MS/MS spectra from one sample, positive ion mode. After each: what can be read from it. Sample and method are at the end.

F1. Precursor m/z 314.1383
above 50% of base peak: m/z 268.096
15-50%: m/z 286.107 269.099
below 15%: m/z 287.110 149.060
Ion formula C18H20NO4+; adduct and structure open. It comes off at 4.9 min.

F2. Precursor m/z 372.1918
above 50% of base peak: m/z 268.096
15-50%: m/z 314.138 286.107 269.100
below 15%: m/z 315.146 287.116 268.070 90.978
Formula candidates: C20H26N3O4+ 0.74. If right, neutral C20H25N3O4, [M+H]+. If C20H26N3O4+: fragments: 314.138 C18H20NO4+, 286.107 C16H16NO4+, 268.096 C16H14NO3+. It comes off at 4.8 min.

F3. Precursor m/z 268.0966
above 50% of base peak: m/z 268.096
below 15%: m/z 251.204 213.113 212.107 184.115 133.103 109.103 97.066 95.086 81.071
Ion formula probably C16H14NO3+. A better scan would help confirm this. It comes off at 5.1 min.

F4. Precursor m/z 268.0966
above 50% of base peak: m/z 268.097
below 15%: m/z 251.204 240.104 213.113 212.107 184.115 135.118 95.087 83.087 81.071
Ion formula C16H14NO3+; adduct and structure open. A better scan would help confirm this. Confidence 0.92. It comes off at 5.0 min.
Ranked candidates: Coumarin 343, O=C(O)c1cc2cc3c4c(c2oc1=O)CCCN4CCC3 as [M+H-H2O]+ (30%); Cc1cc(=O)oc2c1c(=O)n1c3c(cccc23)CCC1 as [M+H]+ (4%); something else (66%)
Peak formulas, by exact mass: 81.071 = C6H9+; 212.107 = C14H14NO+ (loss of C2O2); 268.097 = C16H14NO3+ (precursor)

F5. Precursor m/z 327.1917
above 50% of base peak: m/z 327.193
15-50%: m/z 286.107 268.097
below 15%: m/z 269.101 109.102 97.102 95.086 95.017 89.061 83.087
Ion formula C19H28NaO3+; adduct and structure open. This ion alone may not settle the call. It comes off at 5.1 min.

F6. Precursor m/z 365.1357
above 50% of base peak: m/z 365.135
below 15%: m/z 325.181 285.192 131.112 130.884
Ion formula probably C20H22NaO5+. This ion alone may not settle the call. It comes off at 5.0 min.

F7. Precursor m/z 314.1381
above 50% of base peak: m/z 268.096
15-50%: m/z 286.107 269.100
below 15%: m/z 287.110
Ion formula C18H20NO4+; adduct and structure open. It comes off at 4.8 min.

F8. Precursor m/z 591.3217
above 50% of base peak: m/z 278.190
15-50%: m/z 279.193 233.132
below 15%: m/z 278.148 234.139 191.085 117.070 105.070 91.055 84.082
Ion formula probably C38H43N2O4+. Confidence 0.71. It comes off at 4.9 min.
Peak formulas, by exact mass: 91.055 = C7H7+; 105.070 = C8H9+; 117.070 = C9H9+; 233.132 = C18H17+; 278.190 = C20H24N+

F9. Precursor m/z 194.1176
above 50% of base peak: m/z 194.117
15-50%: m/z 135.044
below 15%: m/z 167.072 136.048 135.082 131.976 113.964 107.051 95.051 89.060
Ion formula C11H16NO2+; adduct and structure open. A better scan would help confirm this. Confidence 0.97. It comes off at 5.1 min.
Peak formulas, by exact mass: 135.044 = C8H7O2+ (loss of C3H9N); 194.117 = C11H16NO2+ (precursor)

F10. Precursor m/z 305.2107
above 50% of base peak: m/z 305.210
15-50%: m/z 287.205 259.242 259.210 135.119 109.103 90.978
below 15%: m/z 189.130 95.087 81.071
Ion formula C19H29O3+; adduct and structure open. A better scan would help confirm this. It comes off at 5.1 min.

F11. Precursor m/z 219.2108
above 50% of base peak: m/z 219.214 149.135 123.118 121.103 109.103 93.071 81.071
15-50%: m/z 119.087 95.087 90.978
Ion formula C16H27+; adduct and structure open. A better scan would help confirm this. It comes off at 5.2 min.

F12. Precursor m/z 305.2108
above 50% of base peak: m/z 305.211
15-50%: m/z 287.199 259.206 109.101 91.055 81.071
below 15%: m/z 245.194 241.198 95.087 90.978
Ion formula C19H29O3+; adduct and structure open. Confidence 1.00. It comes off at 5.3 min.
Peak formulas, by exact mass: 81.071 = C6H9+; 91.055 = C7H7+; 109.101 = C8H13+; 259.206 = C18H27O+ (loss of CH2O2); 305.211 = C19H29O3+ (precursor)

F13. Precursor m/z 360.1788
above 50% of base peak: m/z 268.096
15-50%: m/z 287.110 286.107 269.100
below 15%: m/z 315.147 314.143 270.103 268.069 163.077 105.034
Ion formula probably C20H26NO5+. Much of the strong signal is not assigned to this ion. It comes off at 4.9 min.

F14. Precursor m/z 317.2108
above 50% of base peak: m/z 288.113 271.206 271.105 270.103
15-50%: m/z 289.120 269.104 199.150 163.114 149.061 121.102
Mass differences fit CH2O2 to 271.206. It comes off at 5.0 min.

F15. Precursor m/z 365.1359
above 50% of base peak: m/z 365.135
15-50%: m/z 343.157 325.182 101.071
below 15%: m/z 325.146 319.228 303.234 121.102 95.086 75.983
Ion formula C20H22NaO5+; adduct and structure open. A better scan would help confirm this. It comes off at 5.2 min.

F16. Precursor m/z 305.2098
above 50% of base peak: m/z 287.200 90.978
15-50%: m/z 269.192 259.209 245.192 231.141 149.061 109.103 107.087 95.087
Mass differences fit H2O to 287.200. It comes off at 5.0 min.

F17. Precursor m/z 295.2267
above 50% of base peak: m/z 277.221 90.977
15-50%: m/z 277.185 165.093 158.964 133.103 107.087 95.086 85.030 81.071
Ion formula C18H31O3+; adduct and structure open. Much of the strong signal is not assigned to this ion. It comes off at 5.1 min.

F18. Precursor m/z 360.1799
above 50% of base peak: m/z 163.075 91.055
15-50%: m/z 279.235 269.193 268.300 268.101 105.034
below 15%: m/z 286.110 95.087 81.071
Likely Di(propylene glycol) dibenzoate, CC(COCC(C)OC(=O)c1ccccc1)OC(=O)c1ccccc1 or a close isomer (C20H22O5, [M+NH4]+). Confidence 0.72. It comes off at 5.3 min.
Ranked candidates for C20H22O5 [M+NH4]+: Di(propylene glycol) dibenzoate, CC(COCC(C)OC(=O)c1ccccc1)OC(=O)c1ccccc1 (21%); 2-(2-benzoyloxypropoxy)propyl benzoate, CC(COC(=O)c1ccccc1)OCC(C)OC(=O)c1ccccc1 (5%); 3-(3-benzoyloxypropoxy)propyl benzoate, O=C(OCCCOCCCOC(=O)c1ccccc1)c1ccccc1 (4%); 2-[2-(2-phenylacetyl)oxyethoxy]ethyl 2-phenylacetate, O=C(Cc1ccccc1)OCCOCCOC(=O)Cc1ccccc1 (3%); something else (67%)
Peak formulas, by exact mass: 81.071 = C6H9+; 91.055 = C7H7+; 95.087 = C7H11+; 105.034 = C7H5O+; 163.075 = C10H11O2+

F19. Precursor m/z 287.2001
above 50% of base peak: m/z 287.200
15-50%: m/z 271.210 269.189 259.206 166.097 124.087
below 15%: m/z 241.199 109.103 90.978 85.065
Ion formula C19H27O2+; adduct and structure open. A better scan would help confirm this. It comes off at 5.2 min.

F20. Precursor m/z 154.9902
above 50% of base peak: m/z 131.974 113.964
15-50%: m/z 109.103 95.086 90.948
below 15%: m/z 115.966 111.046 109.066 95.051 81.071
Probably not a sample metabolite as such: iron adduct ion, FeC4H7N2O+. Confidence 0.92. It comes off at 5.0 min.

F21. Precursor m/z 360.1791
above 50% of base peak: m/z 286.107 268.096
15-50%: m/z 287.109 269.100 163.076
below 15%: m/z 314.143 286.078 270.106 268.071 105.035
Ion formula probably C20H26NO5+. Much of the strong signal is not assigned to this ion. It comes off at 5.0 min.

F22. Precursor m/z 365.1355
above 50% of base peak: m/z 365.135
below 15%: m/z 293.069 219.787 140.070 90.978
Ion formula C20H22NaO5+; adduct and structure open. This ion alone may not settle the call. It comes off at 4.8 min.

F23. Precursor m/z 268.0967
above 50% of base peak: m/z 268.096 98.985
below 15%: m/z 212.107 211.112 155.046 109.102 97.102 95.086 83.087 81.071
Ion formula C16H14NO3+; adduct and structure open. A better scan would help confirm this. Much of the strong signal is not assigned to this ion. It comes off at 5.3 min.

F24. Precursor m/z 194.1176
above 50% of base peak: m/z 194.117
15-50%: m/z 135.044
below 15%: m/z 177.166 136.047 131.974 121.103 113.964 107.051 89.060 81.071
Ion formula C11H16NO2+; adduct and structure open. A better scan would help confirm this. Confidence 0.97. It comes off at 5.2 min.
Peak formulas, by exact mass: 135.044 = C8H7O2+ (loss of C3H9N); 194.117 = C11H16NO2+ (precursor)

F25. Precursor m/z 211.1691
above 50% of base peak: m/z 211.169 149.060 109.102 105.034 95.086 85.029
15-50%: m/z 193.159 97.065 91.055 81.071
Likely formula C13H22O2 ([M+H]+, ion C13H23O2+). Confidence 0.82. It comes off at 5.1 min.
Peak formulas, by exact mass: 81.071 = C6H9+; 85.029 = C4H5O2+; 91.055 = C7H7+; 95.086 = C7H11+; 97.065 = C6H9O+; 109.102 = C8H13+; 193.159 = C13H21O+ (loss of H2O); 211.169 = C13H23O2+ (precursor)

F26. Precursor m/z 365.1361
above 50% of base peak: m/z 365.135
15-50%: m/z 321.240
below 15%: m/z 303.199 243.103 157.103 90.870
Ion formula probably C20H22NaO5+. A better scan would help confirm this. It comes off at 5.1 min.

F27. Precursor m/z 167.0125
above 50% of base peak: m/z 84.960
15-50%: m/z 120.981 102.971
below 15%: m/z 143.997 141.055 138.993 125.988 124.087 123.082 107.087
Reads as inorganic or metal-containing ion. Confidence 0.80. It comes off at 4.9 min.

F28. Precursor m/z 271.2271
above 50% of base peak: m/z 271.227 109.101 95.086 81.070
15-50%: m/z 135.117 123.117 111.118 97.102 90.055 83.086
Likely formula C16H30O3 ([M+H]+, ion C16H31O3+). Confidence 0.89. It comes off at 5.2 min.
Peak formulas, by exact mass: 81.070 = C6H9+; 83.086 = C6H11+; 95.086 = C7H11+; 97.102 = C7H13+; 109.101 = C8H13+; 123.117 = C9H15+; 135.117 = C10H15+; 271.227 = C16H31O3+ (precursor)

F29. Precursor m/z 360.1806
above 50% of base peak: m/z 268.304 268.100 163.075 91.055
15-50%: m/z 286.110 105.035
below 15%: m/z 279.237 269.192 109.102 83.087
Likely Di(propylene glycol) dibenzoate, CC(COCC(C)OC(=O)c1ccccc1)OC(=O)c1ccccc1 or a close isomer (C20H22O5, [M+NH4]+). Confidence 0.73. It comes off at 5.2 min.
Ranked candidates for C20H22O5 [M+NH4]+: Di(propylene glycol) dibenzoate, CC(COCC(C)OC(=O)c1ccccc1)OC(=O)c1ccccc1 (21%); 2-(2-benzoyloxypropoxy)propyl benzoate, CC(COC(=O)c1ccccc1)OCC(C)OC(=O)c1ccccc1 (5%); 3-(3-benzoyloxypropoxy)propyl benzoate, O=C(OCCCOCCCOC(=O)c1ccccc1)c1ccccc1 (4%); 2-[2-(2-phenylacetyl)oxyethoxy]ethyl 2-phenylacetate, O=C(Cc1ccccc1)OCCOCCOC(=O)Cc1ccccc1 (3%); something else (67%)
Peak formulas, by exact mass: 83.087 = C6H11+; 91.055 = C7H7+; 109.102 = C8H13+; 163.075 = C10H11O2+

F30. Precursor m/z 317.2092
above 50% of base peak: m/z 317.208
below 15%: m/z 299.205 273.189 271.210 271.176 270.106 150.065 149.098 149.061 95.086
Ion formula probably C18H30NaO3+. A better scan would help confirm this. It comes off at 5.2 min.

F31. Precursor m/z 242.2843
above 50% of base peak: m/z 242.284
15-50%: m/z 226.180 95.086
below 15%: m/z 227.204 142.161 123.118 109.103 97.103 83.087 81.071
Ion formula probably C16H36N+. It comes off at 5.2 min.

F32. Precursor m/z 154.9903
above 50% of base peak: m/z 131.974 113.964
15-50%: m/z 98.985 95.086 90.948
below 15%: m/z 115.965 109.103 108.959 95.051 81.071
Probably not a sample metabolite as such: iron adduct ion, FeC4H7N2O+. Confidence 0.92. It comes off at 5.2 min.

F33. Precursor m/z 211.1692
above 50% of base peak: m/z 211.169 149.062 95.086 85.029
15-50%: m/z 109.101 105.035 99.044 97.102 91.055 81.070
Likely formula C13H22O2 ([M+H]+, ion C13H23O2+). Confidence 0.80. It comes off at 5.2 min.
Peak formulas, by exact mass: 81.070 = C6H9+; 85.029 = C4H5O2+; 91.055 = C7H7+; 95.086 = C7H11+; 97.102 = C7H13+; 99.044 = C5H7O2+; 109.101 = C8H13+; 211.169 = C13H23O2+ (precursor)

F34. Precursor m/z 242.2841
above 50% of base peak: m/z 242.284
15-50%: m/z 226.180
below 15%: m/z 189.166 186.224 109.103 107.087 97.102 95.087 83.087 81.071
Ion formula C16H36N+; adduct and structure open. A better scan would help confirm this. It comes off at 5.1 min.

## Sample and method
Mass spectrometer: Orbitrap (Q-Exactive)
Preparation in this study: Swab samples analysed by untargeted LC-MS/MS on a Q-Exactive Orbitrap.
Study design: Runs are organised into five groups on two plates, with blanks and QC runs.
This injection: run type: pooled QC
Repository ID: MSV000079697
